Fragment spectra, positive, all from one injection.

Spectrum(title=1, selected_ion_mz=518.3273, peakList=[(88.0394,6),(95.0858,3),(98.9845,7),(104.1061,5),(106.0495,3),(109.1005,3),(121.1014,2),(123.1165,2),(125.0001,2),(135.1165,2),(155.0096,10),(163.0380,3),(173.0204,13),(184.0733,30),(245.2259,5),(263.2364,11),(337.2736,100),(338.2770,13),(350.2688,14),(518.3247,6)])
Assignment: Best ion formula, uncertain: C26H49NO7P+. A better scan would help confirm this. Elutes at 399 s.
Fragment ions: 88.0394: C3H6NO2+; 98.9845: H4O4P+; 104.1061: C5H14NO+; 155.0096: C3H8O5P+; 173.0204: C3H10O6P+; 184.0733: C5H15NO4P+; 245.2259: C18H29+; 263.2364: C18H31O+; 337.2736: C21H37O3+; 350.2688: C21H36NO3+; 518.3247: C26H49NO7P+ (precursor)

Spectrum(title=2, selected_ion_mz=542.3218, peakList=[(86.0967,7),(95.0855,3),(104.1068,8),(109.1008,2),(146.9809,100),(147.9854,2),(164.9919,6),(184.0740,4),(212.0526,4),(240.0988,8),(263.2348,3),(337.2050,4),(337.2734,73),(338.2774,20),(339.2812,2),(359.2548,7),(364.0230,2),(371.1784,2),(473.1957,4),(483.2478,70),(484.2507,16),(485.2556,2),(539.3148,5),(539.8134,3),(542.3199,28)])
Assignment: Likely formula C26H50NO7P ([M+Na]+, ion C26H50NNaO7P+). Class: Glycerophospholipids. Elutes at 404 s.
Fragment ions: 86.0967: C5H12N+; 104.1068: C5H14NO+; 146.9809: C2H5NaO4P+; 164.9919: C2H7NaO5P+; 184.0740: C5H15NO4P+; 337.2734: C21H37O3+; 359.2548: C21H36NaO3+; 483.2478: C23H41NaO7P+ loss of C3H9N

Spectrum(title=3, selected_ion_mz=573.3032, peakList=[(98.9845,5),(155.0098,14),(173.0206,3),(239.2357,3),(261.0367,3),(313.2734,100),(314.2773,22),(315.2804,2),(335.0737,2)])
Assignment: Likely the lipid LPI 16:0 (C25H49O12P, [M+H]+). Elutes at 406 s.
Fragment ions: 98.9845: H4O4P+; 155.0098: C3H8O5P+; 313.2734: C19H37O3+

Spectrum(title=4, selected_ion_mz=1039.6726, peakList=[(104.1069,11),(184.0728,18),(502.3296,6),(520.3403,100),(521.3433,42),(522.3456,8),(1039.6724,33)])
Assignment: Best ion formula, uncertain: C52H101N2O14P2+. Much of the strong signal is not assigned to this ion. Elutes at 409 s.

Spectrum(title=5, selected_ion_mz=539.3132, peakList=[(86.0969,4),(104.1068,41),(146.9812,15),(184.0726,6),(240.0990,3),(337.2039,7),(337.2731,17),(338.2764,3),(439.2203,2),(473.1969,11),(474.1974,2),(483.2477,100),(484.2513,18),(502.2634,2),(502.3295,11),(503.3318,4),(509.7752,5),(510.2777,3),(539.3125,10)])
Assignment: Neutral losses: C4H8 to 483.2477. By mass alone: 104.1068 C5H14NO+. Often a marker: 104.1068 (choline); isomers are possible. No confident formula. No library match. Elutes at 410 s.

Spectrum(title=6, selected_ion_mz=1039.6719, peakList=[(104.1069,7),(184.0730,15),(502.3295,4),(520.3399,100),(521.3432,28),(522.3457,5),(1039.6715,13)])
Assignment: Best ion formula, uncertain: C52H101N2O14P2+. Much of the strong signal is not assigned to this ion. Elutes at 411 s.

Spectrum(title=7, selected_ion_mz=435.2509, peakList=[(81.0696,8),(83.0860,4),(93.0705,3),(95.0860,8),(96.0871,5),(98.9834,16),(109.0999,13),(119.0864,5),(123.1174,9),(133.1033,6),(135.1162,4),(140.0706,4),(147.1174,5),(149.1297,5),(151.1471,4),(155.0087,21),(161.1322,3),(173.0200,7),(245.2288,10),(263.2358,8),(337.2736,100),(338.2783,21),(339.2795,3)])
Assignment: Tentatively the lipid LPA 18:2 (C21H39O7P, [M+H]+). Elutes at 424 s.
Fragment ions: 81.0696: C6H9+; 83.0860: C6H11+; 95.0860: C7H11+; 98.9834: H4O4P+; 123.1174: C9H15+; 147.1174: C11H15+; 151.1471: C11H19+; 173.0200: C3H10O6P+; 263.2358: C18H31O+; 337.2736: C21H37O3+ loss of H3PO4

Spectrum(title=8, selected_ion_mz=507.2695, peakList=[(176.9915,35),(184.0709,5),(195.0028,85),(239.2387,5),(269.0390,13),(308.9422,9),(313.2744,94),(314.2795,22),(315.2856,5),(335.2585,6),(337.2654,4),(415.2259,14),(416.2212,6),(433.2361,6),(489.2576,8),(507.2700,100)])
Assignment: Likely the lipid LPG 16:0 (C22H45O9P, [M+Na]+). Elutes at 427 s.
Fragment ions: 176.9915: C3H7NaO5P+; 195.0028: C3H9NaO6P+; 313.2744: C19H37O3+; 335.2585: C21H35O3+; 433.2361: C21H38O7P+ loss of CH7NaO2; 489.2576: C22H43NaO8P+ loss of H2O; 507.2700: C22H45NaO9P+ (precursor)

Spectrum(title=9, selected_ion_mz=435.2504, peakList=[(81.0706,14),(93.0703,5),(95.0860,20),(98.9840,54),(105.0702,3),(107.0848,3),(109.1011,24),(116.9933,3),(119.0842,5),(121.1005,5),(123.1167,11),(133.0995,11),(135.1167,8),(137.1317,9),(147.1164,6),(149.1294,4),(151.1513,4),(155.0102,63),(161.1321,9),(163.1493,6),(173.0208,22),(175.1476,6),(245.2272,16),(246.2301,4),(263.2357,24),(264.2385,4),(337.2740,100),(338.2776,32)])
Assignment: Tentatively the lipid LPA 18:2 (C21H39O7P, [M+H]+). Elutes at 430 s.
Fragment ions: 81.0706: C6H9+; 93.0703: C7H9+; 95.0860: C7H11+; 98.9840: H4O4P+; 109.1011: C8H13+; 121.1005: C9H13+; 123.1167: C9H15+; 135.1167: C10H15+; 137.1317: C10H17+; 147.1164: C11H15+; 155.0102: C3H8O5P+; 161.1321: C12H17+; 173.0208: C3H10O6P+; 175.1476: C13H19+; 245.2272: C18H29+; 263.2357: C18H31O+; 337.2740: C21H37O3+ loss of H3PO4

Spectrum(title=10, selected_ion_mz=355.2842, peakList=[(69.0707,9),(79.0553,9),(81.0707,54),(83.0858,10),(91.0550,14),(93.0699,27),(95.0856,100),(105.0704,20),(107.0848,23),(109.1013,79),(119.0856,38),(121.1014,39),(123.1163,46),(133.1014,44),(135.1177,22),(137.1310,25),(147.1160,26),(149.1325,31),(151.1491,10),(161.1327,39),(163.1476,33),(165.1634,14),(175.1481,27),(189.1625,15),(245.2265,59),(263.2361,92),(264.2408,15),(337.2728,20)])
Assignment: Likely formula C21H38O4 ([M+H]+, ion C21H39O4+). Elutes at 433 s.
Fragment ions: 83.0858: C6H11+; 91.0550: C7H7+; 93.0699: C7H9+; 95.0856: C7H11+; 105.0704: C8H9+; 107.0848: C8H11+; 109.1013: C8H13+; 119.0856: C9H11+; 121.1014: C9H13+; 123.1163: C9H15+; 133.1014: C10H13+; 147.1160: C11H15+; 149.1325: C11H17+; 161.1327: C12H17+; 163.1476: C12H19+; 165.1634: C12H21+; 175.1481: C13H19+; 189.1625: C14H21+; 245.2265: C18H29+; 263.2361: C18H31O+ loss of C3H8O3; 337.2728: C21H37O3+ loss of H2O

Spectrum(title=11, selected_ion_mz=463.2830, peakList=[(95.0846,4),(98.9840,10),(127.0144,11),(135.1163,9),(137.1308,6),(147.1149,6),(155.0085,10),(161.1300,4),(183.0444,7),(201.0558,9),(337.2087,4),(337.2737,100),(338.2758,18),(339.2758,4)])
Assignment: Tentatively CCCCCC=CCC=CCCCCCCCC(=O)OCC(O)COP(=O)(O)OCC or a related isomer (C23H43O7P, [M+H]+). Class: Glycerophospholipids. Elutes at 447 s.
Fragment ions: 95.0846: C7H11+; 98.9840: H4O4P+; 127.0144: C2H8O4P+; 135.1163: C10H15+; 183.0444: C12H7O2+; 337.2737: C21H37O3+
Ranked candidates for C23H43O7P [M+H]+: CCCCCC=CCC=CCCCCCCCC(=O)OCC(O)COP(=O)(O)OCC (0.41); CCCCCC=CCC=CCCCCCCCC(=O)OC(CO)COP(=O)(O)OCC (in silico) (0.05); none of these (0.54)

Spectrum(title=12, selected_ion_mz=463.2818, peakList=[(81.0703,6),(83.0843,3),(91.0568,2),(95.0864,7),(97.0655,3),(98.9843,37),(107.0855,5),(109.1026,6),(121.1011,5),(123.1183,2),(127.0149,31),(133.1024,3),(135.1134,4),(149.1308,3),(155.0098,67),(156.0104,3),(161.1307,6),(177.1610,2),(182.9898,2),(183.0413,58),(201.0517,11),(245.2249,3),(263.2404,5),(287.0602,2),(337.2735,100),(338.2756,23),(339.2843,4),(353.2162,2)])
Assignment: Tentatively CCCCCC=CCC=CCCCCCCCC(=O)OCC(O)COP(=O)(O)OCC or a related isomer (C23H43O7P, [M+H]+). Class: Glycerophospholipids. Elutes at 453 s.
Fragment ions: 81.0703: C6H9+; 98.9843: H4O4P+; 107.0855: C8H11+; 121.1011: C9H13+; 127.0149: C2H8O4P+; 155.0098: C3H8O5P+; 183.0413: C5H12O5P+; 201.0517: C5H14O6P+; 337.2735: C21H37O3+
Ranked candidates for C23H43O7P [M+H]+: CCCCCC=CCC=CCCCCCCCC(=O)OCC(O)COP(=O)(O)OCC (0.41); CCCCCC=CCC=CCCCCCCCC(=O)OC(CO)COP(=O)(O)OCC (in silico) (0.05); none of these (0.54)

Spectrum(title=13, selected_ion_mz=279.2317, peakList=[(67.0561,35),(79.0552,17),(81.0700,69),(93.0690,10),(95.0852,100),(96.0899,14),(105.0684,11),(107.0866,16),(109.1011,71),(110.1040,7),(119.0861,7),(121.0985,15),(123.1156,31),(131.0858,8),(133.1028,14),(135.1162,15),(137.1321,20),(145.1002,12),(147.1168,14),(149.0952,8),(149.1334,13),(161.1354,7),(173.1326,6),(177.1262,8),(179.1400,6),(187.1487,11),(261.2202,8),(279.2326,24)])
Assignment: Likely the lipid FA 18:3 (C18H30O2, [M+H]+). Elutes at 491 s.
Fragment ions: 81.0700: C6H9+; 93.0690: C7H9+; 95.0852: C7H11+; 109.1011: C8H13+; 119.0861: C9H11+; 123.1156: C9H15+; 131.0858: C10H11+; 135.1162: C10H15+; 137.1321: C10H17+; 145.1002: C11H13+; 147.1168: C11H15+; 149.0952: C10H13O+; 177.1262: C12H17O+; 261.2202: C18H29O+ loss of H2O; 279.2326: C18H31O2+ (precursor)

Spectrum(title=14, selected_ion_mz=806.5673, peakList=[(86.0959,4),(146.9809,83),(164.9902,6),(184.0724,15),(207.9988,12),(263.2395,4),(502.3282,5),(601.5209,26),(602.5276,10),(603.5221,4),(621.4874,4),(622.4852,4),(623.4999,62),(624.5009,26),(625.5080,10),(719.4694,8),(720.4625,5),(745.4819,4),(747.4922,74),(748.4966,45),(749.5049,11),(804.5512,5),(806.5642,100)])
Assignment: Best ion formula, uncertain: C44H82NNaO8P+. Class: Glycerophospholipids. Elutes at 518 s.
Fragment ions: 86.0959: C5H12N+; 146.9809: C2H5NaO4P+; 207.9988: C3H8NNaO6P+; 747.4922: C41H73NaO8P+ loss of C3H9N; 748.4966: C41H74NaO8P+•; 749.5049: C41H75NaO8P+ loss of C3H7N; 806.5642: C44H82NNaO8P+ (precursor)

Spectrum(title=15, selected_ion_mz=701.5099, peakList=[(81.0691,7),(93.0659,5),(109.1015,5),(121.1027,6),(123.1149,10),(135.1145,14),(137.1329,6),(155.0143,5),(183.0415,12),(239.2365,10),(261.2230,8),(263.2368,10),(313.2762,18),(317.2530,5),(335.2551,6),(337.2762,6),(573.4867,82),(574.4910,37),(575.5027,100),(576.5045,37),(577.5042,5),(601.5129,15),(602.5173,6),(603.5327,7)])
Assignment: Tentatively 1-palmitoyl-2-linoleoyl-glycero-3-phosphoethanol, CCCCCC=CCC=CCCCCCCCC(=O)OC(COC(=O)CCCCCCCCCCCCCCC)COP(=O)(O)OCC or a related isomer (C39H73O8P, [M+H]+). Class: Glycerophospholipids. Elutes at 544 s.
Fragment ions: 81.0691: C6H9+; 109.1015: C8H13+; 137.1329: C10H17+; 183.0415: C5H12O5P+; 239.2365: C16H31O+; 263.2368: C18H31O+; 573.4867: C37H65O4+; 575.5027: C37H67O4+; 603.5327: C39H71O4+ loss of H3PO4
Ranked candidates for C39H73O8P [M+H]+: 1-palmitoyl-2-linoleoyl-glycero-3-phosphoethanol, CCCCCC=CCC=CCCCCCCCC(=O)OC(COC(=O)CCCCCCCCCCCCCCC)COP(=O)(O)OCC (0.54); CCCCCC=CCC=CCCCCCCCC(=O)OCC(COP(=O)(O)OCC)OC(=O)CCCCCCCCCCCCCCC (0.13); CCCCCC=CCC=CCCCCCCCC(=O)OC(COC(=O)C(C)CCCCCCCCCCCCC)COP(=O)(O)OCC (0.03); none of these (0.30)

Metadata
Source given for the study: food metagenome
Mass spectrometer: maXis
Sample metadata: method: dilution 1x; material: artichoke
Data set: GFOP - subsets - Qemistree
